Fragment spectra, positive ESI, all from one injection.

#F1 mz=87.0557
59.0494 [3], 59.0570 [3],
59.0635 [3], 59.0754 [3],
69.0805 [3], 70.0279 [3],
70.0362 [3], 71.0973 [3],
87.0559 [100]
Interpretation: Best ion formula, uncertain: C3H7N2O+. Observed at 0.9 min.

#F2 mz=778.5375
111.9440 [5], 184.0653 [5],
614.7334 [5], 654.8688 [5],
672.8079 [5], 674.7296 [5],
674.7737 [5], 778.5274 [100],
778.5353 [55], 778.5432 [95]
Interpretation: Best ion formula, uncertain: C44H77NO8P+. This scan alone may not settle the call. Observed at 6.9 min.

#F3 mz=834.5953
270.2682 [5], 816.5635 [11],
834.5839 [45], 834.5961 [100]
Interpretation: Ion C44H84NO13+, likely [M+H]+ of C44H83NO13; structure open. This scan alone may not settle the call. Observed at 7.5 min.

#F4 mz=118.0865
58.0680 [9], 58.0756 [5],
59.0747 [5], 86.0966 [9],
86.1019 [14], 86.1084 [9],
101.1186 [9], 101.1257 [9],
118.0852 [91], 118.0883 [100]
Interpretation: Best ion formula, uncertain: C5H12NO2+. Observed at 9.6 min.

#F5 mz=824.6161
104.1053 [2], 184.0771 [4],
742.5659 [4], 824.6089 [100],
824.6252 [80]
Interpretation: Ion C47H87NO8P+, likely [M+H]+ of C47H86NO8P; structure open. Observed at 12.0 min.
Peak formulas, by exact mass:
m/z 824.6252 C47H87NO8P+ precursor
m/z 824.6089 C47H87NO8P+ precursor
m/z 184.0771 C12H10NO+

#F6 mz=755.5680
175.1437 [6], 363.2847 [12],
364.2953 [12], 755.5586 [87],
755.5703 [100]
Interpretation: Best ion formula, uncertain: C42H80N2O7P+. Observed at 13.3 min.
Peak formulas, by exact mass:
m/z 755.5703 C42H80N2O7P+ precursor
m/z 364.2953 C19H43NO3P+
m/z 175.1437 C8H19N2O2+

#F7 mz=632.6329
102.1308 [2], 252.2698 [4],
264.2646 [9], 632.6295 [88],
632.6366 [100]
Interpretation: Best ion formula, uncertain: C42H82NO2+. Observed at 14.7 min.

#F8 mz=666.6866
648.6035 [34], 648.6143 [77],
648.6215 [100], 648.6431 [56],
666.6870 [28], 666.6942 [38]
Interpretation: Likely inorganic or metal-containing ion. This scan alone may not settle the call. Observed at 14.8 min.

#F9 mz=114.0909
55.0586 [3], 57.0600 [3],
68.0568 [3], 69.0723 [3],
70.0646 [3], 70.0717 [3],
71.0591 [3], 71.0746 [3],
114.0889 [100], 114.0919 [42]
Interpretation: Ion C6H12NO+, likely [M+H]+ of C6H11NO; structure open. Observed at 18.1 min.

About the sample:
Species: Homo sapiens
Preparation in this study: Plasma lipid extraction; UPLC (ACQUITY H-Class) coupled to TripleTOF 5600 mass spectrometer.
Material: plasma
Data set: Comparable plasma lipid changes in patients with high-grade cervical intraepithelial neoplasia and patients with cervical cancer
